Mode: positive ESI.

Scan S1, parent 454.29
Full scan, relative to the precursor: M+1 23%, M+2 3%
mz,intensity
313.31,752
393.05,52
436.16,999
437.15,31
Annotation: Tentative composition C21H45NO7P+. The call may need more than this one scan. RT = 5085 s Energy setting: 35.

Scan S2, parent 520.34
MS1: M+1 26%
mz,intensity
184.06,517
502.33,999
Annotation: Tentative composition C26H51NO7P+. The call may need more than this one scan. Estimated probability 0.79. RT = 5089 s Energy setting: 35.

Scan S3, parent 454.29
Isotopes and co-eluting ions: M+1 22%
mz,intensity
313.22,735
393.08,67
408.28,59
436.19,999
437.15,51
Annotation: Tentative composition C21H45NO7P+. The call may need more than this one scan. RT = 5090 s Energy setting: 35.

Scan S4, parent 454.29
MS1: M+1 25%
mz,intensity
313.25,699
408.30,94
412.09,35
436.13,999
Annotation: Tentative composition C21H45NO7P+. The call may need more than this one scan. RT = 5094 s Energy setting: 35.

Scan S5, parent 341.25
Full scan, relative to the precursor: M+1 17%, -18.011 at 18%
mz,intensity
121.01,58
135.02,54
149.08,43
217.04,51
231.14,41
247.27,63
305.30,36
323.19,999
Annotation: Tentative composition C23H33O2+. The call may need more than this one scan. RT = 5098 s Energy setting: 35.

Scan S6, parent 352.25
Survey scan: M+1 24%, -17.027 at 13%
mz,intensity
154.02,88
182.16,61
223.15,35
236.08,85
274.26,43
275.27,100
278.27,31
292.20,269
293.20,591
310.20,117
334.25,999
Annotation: Tentative composition C20H34NO4+. The call may need more than this one scan. RT = 5103 s Energy setting: 35.

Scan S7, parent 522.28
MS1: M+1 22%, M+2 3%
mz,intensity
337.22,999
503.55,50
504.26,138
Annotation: A weak lead: LPS 18:2, C24H44NO9P, [M+H]+. The call may need more than this one scan. Estimated probability 0.58. RT = 5107 s Energy setting: 35.

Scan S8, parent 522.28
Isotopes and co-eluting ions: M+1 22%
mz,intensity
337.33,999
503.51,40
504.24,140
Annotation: Tentative composition C24H45NO9P+. The call may need more than this one scan. RT = 5112 s Energy setting: 35.

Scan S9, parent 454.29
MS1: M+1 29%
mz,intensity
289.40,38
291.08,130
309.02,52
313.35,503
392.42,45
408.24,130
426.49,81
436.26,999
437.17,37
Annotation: Tentative composition C21H45NO7P+. The call may need more than this one scan. Estimated probability 0.83. RT = 5122 s Energy setting: 35.

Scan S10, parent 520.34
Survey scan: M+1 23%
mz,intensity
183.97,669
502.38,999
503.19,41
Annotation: Tentative composition C26H51NO7P+. The call may need more than this one scan. RT = 5124 s Energy setting: 35.

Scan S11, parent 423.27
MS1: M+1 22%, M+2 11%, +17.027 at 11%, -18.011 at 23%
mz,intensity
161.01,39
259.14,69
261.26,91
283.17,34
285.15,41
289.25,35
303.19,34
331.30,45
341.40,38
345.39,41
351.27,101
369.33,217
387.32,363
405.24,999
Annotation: Tentative composition C24H39O6+. The call may need more than this one scan. RT = 5125 s Energy setting: 35.

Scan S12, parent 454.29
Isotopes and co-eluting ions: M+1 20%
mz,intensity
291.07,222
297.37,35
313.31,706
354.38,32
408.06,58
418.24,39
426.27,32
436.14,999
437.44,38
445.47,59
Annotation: Tentative composition C21H45NO7P+. The call may need more than this one scan. RT = 5125 s Energy setting: 35.

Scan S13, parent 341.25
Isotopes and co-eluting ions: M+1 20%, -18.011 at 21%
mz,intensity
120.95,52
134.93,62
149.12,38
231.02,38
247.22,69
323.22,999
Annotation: Tentative composition C23H33O2+. The call may need more than this one scan. RT = 5131 s Energy setting: 35.

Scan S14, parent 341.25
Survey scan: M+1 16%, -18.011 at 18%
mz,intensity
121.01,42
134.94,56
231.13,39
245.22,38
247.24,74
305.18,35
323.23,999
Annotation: Tentative composition C23H33O2+. The call may need more than this one scan. RT = 5134 s Energy setting: 35.

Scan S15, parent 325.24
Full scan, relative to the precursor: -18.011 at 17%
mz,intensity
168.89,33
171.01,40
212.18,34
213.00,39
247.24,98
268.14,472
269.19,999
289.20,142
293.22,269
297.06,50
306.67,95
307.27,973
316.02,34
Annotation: Tentative composition C19H33O4+. The call may need more than this one scan. RT = 5135 s Energy setting: 35.

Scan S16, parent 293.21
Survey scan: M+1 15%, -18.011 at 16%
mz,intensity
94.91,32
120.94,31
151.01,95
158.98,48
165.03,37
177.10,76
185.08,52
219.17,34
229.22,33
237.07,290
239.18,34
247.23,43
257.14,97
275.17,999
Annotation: Tentative composition C18H29O3+. The call may need more than this one scan. RT = 5139 s Energy setting: 35.

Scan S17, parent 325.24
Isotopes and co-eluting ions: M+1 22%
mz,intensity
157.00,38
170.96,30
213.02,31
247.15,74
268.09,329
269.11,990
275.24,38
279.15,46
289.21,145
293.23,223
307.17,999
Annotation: Tentative composition C19H33O4+. The call may need more than this one scan. RT = 5139 s Energy setting: 35.

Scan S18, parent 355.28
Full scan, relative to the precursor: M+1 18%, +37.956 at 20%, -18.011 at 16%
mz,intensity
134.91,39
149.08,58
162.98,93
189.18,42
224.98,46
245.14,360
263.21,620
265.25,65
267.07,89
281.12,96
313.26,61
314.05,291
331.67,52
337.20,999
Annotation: Tentative composition C21H39O4+. The call may need more than this one scan. RT = 5144 s Energy setting: 35.

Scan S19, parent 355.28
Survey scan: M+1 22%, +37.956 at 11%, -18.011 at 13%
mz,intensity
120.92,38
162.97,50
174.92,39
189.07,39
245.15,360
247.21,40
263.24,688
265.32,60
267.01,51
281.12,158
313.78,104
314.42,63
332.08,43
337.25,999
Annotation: Tentative composition C21H39O4+. The call may need more than this one scan. RT = 5148 s Energy setting: 35.

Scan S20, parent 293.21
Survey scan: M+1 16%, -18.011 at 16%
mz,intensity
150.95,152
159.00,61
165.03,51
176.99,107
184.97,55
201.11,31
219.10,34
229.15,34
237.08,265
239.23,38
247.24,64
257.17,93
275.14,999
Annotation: Tentative composition C18H29O3+. The call may need more than this one scan. RT = 5148 s Energy setting: 35.

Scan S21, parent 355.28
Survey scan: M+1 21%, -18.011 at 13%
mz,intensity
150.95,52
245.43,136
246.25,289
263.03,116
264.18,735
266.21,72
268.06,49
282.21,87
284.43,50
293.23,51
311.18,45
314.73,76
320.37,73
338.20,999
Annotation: Tentative composition C21H39O4+. The call may need more than this one scan. RT = 5158 s Energy setting: 35.

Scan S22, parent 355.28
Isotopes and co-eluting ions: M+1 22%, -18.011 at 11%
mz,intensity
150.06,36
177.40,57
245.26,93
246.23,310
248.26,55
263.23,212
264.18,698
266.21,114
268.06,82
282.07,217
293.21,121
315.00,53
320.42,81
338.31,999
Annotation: Tentative composition C21H39O4+. The call may need more than this one scan. RT = 5160 s Energy setting: 35.

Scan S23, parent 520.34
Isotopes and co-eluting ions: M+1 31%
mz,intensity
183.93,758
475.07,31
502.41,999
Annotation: Tentative composition C26H51NO7P+. The call may need more than this one scan. RT = 5166 s Energy setting: 35.

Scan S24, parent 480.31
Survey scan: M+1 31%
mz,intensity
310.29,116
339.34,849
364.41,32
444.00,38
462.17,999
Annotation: Tentative composition C23H47NO7P+. The call may need more than this one scan. RT = 5170 s Energy setting: 35.

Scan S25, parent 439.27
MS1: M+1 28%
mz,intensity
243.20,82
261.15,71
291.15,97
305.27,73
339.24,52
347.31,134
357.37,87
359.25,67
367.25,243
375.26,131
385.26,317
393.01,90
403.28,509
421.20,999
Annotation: Tentative composition C24H39O7+. The call may need more than this one scan. RT = 5171 s Energy setting: 35.

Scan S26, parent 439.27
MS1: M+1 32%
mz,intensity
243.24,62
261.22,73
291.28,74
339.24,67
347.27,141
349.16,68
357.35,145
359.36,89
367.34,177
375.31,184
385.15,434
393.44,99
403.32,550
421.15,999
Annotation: Tentative composition C24H39O7+. The call may need more than this one scan. RT = 5173 s Energy setting: 35.

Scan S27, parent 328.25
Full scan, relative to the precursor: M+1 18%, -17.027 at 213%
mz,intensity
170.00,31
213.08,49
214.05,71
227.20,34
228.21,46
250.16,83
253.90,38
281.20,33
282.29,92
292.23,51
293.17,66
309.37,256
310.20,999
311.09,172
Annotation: Tentative composition C18H34NO4+. The call may need more than this one scan. RT = 5179 s Energy setting: 35.

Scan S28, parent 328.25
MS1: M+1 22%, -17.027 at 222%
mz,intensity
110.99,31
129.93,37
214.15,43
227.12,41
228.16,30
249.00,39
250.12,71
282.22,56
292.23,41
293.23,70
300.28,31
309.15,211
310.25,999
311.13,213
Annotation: Tentative composition C18H34NO4+. The call may need more than this one scan. RT = 5182 s Energy setting: 35.

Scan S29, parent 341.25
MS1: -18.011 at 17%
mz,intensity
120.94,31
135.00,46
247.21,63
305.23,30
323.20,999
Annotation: Tentative composition C23H33O2+. The call may need more than this one scan. RT = 5183 s Energy setting: 35.

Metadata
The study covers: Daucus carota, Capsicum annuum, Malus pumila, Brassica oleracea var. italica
MS platform: LTQ-FT (Thermo Fisher Scientific)
Run details: isolate: KDRI2022_SE62_KP006; organism: Solanum melongena; tissue: fruit
Study: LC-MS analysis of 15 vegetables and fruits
